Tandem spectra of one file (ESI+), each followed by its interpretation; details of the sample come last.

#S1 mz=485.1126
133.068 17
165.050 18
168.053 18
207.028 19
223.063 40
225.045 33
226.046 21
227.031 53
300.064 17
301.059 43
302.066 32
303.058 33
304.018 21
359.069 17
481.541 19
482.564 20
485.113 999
Best ion formula, uncertain: C23H21F3N2NaO3S+. Another ion of the same compound would help confirm this. Confidence 0.88. RT 7.1 min.
Annotated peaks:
- 133.068 C6H13OS+
- 485.113 C23H21F3N2NaO3S+ precursor

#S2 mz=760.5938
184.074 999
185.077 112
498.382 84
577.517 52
Tentatively the lipid SM 36:3;O3 (C41H79N2O7P, [M+NH4]+). Confidence 0.57. RT 7.4 min.
Annotated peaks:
- 184.074 C5H15NO4P+

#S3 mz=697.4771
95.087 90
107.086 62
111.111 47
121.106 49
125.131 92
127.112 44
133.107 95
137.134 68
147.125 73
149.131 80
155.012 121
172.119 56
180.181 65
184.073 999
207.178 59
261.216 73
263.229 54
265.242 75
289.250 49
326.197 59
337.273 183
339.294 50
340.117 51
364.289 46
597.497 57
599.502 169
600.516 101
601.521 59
Mass differences fit H3PO4 to 599.502. Fragments with one fitting formula: 172.119 C6H14N5O+, 107.086 C8H11+. RT 7.5 min.

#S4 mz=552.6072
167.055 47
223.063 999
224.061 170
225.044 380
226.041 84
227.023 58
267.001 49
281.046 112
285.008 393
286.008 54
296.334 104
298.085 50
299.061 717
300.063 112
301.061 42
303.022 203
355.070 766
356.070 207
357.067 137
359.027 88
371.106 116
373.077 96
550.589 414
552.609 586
Reads as siloxane background ion. Confidence 0.95. RT 7.7 min.

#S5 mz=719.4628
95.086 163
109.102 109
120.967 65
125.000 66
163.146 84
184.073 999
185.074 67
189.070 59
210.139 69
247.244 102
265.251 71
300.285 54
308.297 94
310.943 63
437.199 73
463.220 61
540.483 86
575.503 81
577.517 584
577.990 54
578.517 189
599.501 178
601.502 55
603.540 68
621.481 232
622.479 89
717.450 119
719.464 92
Fragments with one fitting formula: 109.102 C8H13+, 95.086 C7H11+. RT 7.8 min.

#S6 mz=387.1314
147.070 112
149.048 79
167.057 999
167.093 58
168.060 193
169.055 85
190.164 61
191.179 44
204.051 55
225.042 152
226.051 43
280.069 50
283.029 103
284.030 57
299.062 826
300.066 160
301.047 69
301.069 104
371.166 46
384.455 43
Reads as siloxane background ion. Confidence 0.95. RT 7.9 min.

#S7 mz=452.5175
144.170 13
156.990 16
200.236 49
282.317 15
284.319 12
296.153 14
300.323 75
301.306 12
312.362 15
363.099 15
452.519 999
Best ion formula, uncertain: C31H66N+. RT 8.0 min.

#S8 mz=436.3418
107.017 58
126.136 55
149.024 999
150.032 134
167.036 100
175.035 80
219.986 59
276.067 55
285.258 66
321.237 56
C26H46NO4+; most likely C26H42O4 as [M+NH4]+. No structure assigned. Likely class: Benzene and substituted derivatives. Confidence 0.81. RT 8.4 min.
Ranked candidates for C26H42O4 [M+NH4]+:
- 10% Dinonyl phthalate, CCCCCCCCCOC(=O)c1ccccc1C(=O)OCCCCCCCCC
- 3% dinonan-2-yl benzene-1,3-dicarboxylate, CCCCCCCC(C)OC(=O)c1cccc(C(=O)OC(C)CCCCCCC)c1
- 3% Di(2,6-dimethyl-4-heptyl) phthalate, CC(C)CC(CC(C)C)OC(=O)c1ccccc1C(=O)OC(CC(C)C)CC(C)C
- 84% something else
Annotated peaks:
- 149.024 C8H5O3+
- 150.032 C8H6O3+•
- 285.258 C21H33+

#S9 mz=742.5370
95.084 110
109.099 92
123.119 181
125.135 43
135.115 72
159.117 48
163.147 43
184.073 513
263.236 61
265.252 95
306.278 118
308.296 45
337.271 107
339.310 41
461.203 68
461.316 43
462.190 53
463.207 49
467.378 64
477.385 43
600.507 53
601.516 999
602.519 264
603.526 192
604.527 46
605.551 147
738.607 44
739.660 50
Ion formula C41H77NO8P+; adduct and structure open. RT 8.8 min.

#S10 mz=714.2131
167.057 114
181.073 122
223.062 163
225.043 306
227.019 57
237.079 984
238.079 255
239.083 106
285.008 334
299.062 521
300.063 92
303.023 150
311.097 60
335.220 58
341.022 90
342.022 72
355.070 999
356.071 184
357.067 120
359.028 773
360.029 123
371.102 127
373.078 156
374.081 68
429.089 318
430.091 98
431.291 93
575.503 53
Reads as siloxane background ion. Confidence 0.95. RT 9.3 min.

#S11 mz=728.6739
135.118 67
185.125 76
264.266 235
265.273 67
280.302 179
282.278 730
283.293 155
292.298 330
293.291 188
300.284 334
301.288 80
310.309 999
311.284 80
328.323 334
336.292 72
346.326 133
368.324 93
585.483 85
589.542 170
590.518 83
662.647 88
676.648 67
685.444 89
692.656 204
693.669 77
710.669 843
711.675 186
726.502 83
Tentatively the lipid Cer 44:0;O5 (C44H89NO6, [M+H]+). A better scan would help confirm this. Confidence 0.53. RT 9.5 min.
Annotated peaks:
- 280.302 C19H38N+
- 310.309 C20H40NO+
- 328.323 C20H42NO2+
- 336.292 C21H38NO2+
- 589.542 C35H73O6+
- 662.647 C43H84NO3+
- 692.656 C44H86NO4+
- 710.669 C44H88NO5+

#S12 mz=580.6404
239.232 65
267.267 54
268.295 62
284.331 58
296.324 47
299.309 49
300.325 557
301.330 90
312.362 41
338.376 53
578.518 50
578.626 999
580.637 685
Ranked ion formulas (unconfirmed): C39H82NO+ 0.36. RT 9.6 min.

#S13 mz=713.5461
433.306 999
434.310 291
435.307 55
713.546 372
Best ion formula, uncertain: C46H74NaO4+. Likely class: Steroids and steroid derivatives. Confidence 0.63. RT 9.7 min.
Ranked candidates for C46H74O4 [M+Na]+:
- 30% CCCCCC=CCC=CCCCCCCCC(=O)OC1CCC2(C)C3CCC4(C)C(C(C)C=CC(C)C(C)C)CCC4C34C=CC2(C1)OO4
- 6% Erinarol B, CCCCCC=CCC=CCCCCCCCC(=O)OC1C2=C3CCC(C(C)C=CC(C)C(C)C)C3(C)CCC2C2(C)CCC(O)CC23OC13
- 3% CCCCCC=CCC=CCCCCCCCC(=O)OC1CCC2(C)C3CCC4(C)C(CCC4C(C)C=CC(C)C(C)C)C3=CC(=O)C2(O)C1 (in silico)
- 61% something else
Annotated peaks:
- 433.306 C28H42NaO2+
- 713.546 C46H74NaO4+ precursor

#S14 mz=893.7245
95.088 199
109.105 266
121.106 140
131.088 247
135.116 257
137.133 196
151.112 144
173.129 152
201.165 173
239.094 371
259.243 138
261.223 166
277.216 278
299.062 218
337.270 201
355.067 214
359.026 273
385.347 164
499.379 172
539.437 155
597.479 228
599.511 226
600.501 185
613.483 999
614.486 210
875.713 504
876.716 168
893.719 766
Fragments with one fitting formula: 151.112 C10H15O+, 137.133 C10H17+, 135.116 C10H15+. RT 9.9 min.

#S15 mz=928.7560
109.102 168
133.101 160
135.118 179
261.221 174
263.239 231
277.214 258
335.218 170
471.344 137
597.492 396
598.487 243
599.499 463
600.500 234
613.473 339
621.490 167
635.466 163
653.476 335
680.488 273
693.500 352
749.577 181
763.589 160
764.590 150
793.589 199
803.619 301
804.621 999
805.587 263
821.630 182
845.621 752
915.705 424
Fragments with one fitting formula: 133.101 C10H13+, 109.102 C8H13+. RT 10.0 min.

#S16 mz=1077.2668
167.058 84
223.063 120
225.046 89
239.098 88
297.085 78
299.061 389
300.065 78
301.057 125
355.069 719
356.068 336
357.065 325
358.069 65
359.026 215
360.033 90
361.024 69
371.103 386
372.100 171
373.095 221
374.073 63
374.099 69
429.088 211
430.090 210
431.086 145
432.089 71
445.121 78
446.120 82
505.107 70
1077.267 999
Reads as siloxane background ion. Confidence 0.95. RT 11.0 min.

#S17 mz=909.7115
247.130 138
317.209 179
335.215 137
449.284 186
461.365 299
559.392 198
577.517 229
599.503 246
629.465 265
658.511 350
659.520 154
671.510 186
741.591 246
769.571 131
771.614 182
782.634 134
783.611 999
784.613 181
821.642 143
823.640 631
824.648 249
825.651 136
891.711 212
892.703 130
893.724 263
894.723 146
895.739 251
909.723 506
Best ion formula, uncertain: C55H98NaO8+. RT 11.2 min.
Annotated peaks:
- 247.130 C13H20NaO3+
- 317.209 C18H30NaO3+
- 461.365 C29H49O4+
- 659.520 C39H72NaO6+
- 823.640 C50H88NaO7+
- 824.648 C50H89NaO7+•
- 891.711 C55H96NaO7+
- 909.723 C55H98NaO8+ precursor

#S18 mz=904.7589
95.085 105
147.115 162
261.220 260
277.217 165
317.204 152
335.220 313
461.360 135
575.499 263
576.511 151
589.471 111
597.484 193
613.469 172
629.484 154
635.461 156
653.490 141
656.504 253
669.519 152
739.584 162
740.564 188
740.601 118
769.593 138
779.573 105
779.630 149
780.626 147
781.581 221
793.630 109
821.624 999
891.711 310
Best ion formula, uncertain: C55H102NO8+. Another ion of the same compound would help confirm this. Much of the strong signal is not assigned to this ion. RT 11.6 min.

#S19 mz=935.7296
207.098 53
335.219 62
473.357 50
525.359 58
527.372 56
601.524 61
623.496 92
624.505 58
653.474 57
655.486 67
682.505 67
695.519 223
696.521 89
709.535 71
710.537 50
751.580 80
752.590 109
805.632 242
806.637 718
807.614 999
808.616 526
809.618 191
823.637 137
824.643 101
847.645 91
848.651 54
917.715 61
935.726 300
Best ion formula, uncertain: C57H100NaO8+. RT 11.8 min.
Annotated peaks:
- 335.219 C18H32NaO4+
- 525.359 C33H49O5+
- 653.474 C39H66NaO6+
- 695.519 C42H72NaO6+
- 805.632 C50H86NaO6+
- 806.637 C50H87NaO6+•
- 807.614 C49H84NaO7+
- 808.616 C49H85NaO7+•
- 847.645 C52H88NaO7+
- 935.726 C57H100NaO8+ precursor

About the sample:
MS platform: maXis
Method: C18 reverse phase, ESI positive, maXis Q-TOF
Run type: blank
Title: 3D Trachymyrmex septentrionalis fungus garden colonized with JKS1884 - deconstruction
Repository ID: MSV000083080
